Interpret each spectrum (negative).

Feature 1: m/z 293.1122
74.027 157
87.010 105 C3H3O3-
102.056 157 C4H8NO2-
103.059 105
126.060 157
127.050 105 C5H7N2O2-
128.034 999 C5H6NO3-
147.044 157 C9H7O2-
164.067 210
174.097 105
[M-H]- of C14H18N2O5; best candidate, uncertain: Glutamylphenylalanine, NC(CCC(=O)NC(Cc1ccccc1)C(=O)O)C(=O)O. Estimated probability 0.58. Retention 5.9 min.
Candidates for C14H18N2O5 [M-H]-, with the chance of each: Glutamylphenylalanine, NC(CCC(=O)NC(Cc1ccccc1)C(=O)O)C(=O)O: 0.58; something else: 0.42

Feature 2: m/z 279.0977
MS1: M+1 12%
71.026 999 C2H3N2O-
88.040 516 C3H6NO2-
91.057 366
115.007 293
118.049 293 C4H8NO3-
119.055 293
146.062 293 C9H8NO-
147.042 220 C4H7N2O4-
163.093 366
164.070 366 C9H10NO2-
Likely H-phe-asp-oh, NC(Cc1ccccc1)C(=O)NC(CC(=O)O)C(=O)O or a close isomer (C13H16N2O5, [M-H]-). Estimated probability 0.70. Retention 5.9 min.
Candidates for C13H16N2O5 [M-H]-, with the chance of each: H-phe-asp-oh, NC(Cc1ccccc1)C(=O)NC(CC(=O)O)C(=O)O: 0.70; something else: 0.30

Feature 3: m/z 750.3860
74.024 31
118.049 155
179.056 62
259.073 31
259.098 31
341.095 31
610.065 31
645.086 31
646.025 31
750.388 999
Fragments with one fitting formula: 118.049 C4H8NO3-, 74.024 C2H4NO2-. No formula scored well. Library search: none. Retention 5.9 min.

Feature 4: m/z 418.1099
59.012 333
71.013 333 C3H3O2-
74.024 333 C2H4NO2-
101.020 333
113.023 999 C5H5O3-
118.052 999 C4H8NO3-
119.032 666
161.044 333 C6H9O5-
179.044 333
207.072 333
[M+Cl]- of C14H25NO11; a weak lead is Gal.beta.1-4GlcNAc, CC(=O)NC1C(O)OC(CO)C(OC2OC(CO)C(O)C(O)C2O)C1O or something close to it. This scan alone may not settle the call. Estimated probability 0.59. Retention 5.9 min.
Candidates for C14H25NO11 [M+Cl]-, with the chance of each: Gal.beta.1-4GlcNAc, CC(=O)NC1C(O)OC(CO)C(OC2OC(CO)C(O)C(O)C2O)C1O: 0.14; beta-Galp-(1->6)-GlcNAcp, CC(=O)NC1C(O)OC(COC2OC(CO)C(O)C(O)C2O)C(O)C1O: 0.10; beta-Galf-(1->4)-GlcpNAc, CC(=O)NC1C(O)OC(CO)C(OC2OC(C(O)CO)C(O)C2O)C1O: 0.04; Glycan Lacto-N-biose, CC(=O)NC1C(O)OC(CO)C(O)C1OC1OC(CO)C(O)C(O)C1O: 0.03; something else: 0.69

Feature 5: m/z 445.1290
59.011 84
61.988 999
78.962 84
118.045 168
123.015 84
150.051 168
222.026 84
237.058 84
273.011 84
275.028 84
No formula scored well. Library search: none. Retention 5.9 min.

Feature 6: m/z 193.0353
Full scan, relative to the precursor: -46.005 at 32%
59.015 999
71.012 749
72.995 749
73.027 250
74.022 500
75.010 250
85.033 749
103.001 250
Composition C6H9O7-; not identified further. This scan alone may not settle the call. Much of the strong signal is not assigned to this ion. Retention 5.9 min.

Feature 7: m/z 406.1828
59.014 999 C2H3O2-
88.040 250 C3H6NO2-
89.020 250
100.040 999 C4H6NO2-
101.029 749
118.052 749 C4H8NO3-
119.038 999
141.097 250
142.045 500
185.087 500
C16H28N3O9-; most likely C16H29N3O9 as [M-H]-. No structure assigned. This scan alone may not settle the call. Estimated probability 0.81. Retention 5.8 min.

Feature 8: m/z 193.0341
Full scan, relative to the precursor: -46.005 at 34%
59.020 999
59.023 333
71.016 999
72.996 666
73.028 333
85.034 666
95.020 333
Ion formula probably C6H9O7-. Much of the strong signal is not assigned to this ion. Retention 5.9 min.

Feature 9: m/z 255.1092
74.030 533
81.045 133 C4H5N2-
93.032 133
110.074 999
113.032 133
154.062 400 C6H8N3O2-
167.092 266
[M-H]- of C10H16N4O4; a weak lead is Thr-His, CC(O)C(N)C(=O)NC(Cc1cnc[nH]1)C(=O)O or something close to it. This scan alone may not settle the call. Estimated probability 0.51. Retention 5.9 min.
Candidates for C10H16N4O4 [M-H]-, with the chance of each: Thr-His, CC(O)C(N)C(=O)NC(Cc1cnc[nH]1)C(=O)O: 0.51; something else: 0.49

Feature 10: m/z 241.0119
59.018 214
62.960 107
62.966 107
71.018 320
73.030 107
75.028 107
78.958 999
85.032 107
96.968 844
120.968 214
Neutral losses: C6H10O5 to 78.958. Fragments with one fitting formula: 73.030 C3H5O2-. No formula scored well. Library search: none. Retention 5.9 min.

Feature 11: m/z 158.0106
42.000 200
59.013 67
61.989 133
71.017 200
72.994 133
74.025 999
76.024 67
Ranked ion formulas (unconfirmed): C5H4NO5- 0.56. Assuming C5H4NO5-: assigned ions: 74.025 C2H4NO2-, 72.994 C2HO3-, 59.013 C2H3O2-, 42.000 CNO-. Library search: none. The spectrum may be mixed. Retention 5.8 min.

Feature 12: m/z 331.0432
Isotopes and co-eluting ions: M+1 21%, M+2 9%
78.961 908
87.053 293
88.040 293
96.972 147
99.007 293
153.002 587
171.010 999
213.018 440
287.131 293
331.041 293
Ion formula probably C9H16O11P-. This scan alone may not settle the call. Much of the strong signal is not assigned to this ion. Retention 5.9 min.

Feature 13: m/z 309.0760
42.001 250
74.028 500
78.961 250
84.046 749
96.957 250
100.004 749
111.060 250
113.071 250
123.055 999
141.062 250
Fragments with one fitting formula: 100.004 C3H2NO3-, 84.046 C4H6NO-. No formula scored well. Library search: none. Retention 5.9 min.

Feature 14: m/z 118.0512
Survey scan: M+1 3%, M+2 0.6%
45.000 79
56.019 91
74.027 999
Composition C4H8NO3-; not identified further. This scan alone may not settle the call. Much of the strong signal is not assigned to this ion. Retention 5.8 min.

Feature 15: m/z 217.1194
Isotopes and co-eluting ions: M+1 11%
41.005 90
43.021 269 C2H3O-
44.013 90 CH2NO-
59.015 999 C2H3O2-
61.989 90
71.014 90 C3H3O2-
72.992 90 C2HO3-
73.027 90
145.101 621
156.982 179
C9H17N2O4-; most likely C9H18N2O4 as [M-H]-. No structure assigned. Estimated probability 0.88. Retention 5.9 min.

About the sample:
Organism or sample type: Homo sapiens
Acquired on: ABI Sciex 6600 TripleTOF
Study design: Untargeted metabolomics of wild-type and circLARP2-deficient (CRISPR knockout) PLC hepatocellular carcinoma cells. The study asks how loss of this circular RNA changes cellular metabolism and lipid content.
Genotype: circLARP2 knockout
Material: Cultured cells
Strain: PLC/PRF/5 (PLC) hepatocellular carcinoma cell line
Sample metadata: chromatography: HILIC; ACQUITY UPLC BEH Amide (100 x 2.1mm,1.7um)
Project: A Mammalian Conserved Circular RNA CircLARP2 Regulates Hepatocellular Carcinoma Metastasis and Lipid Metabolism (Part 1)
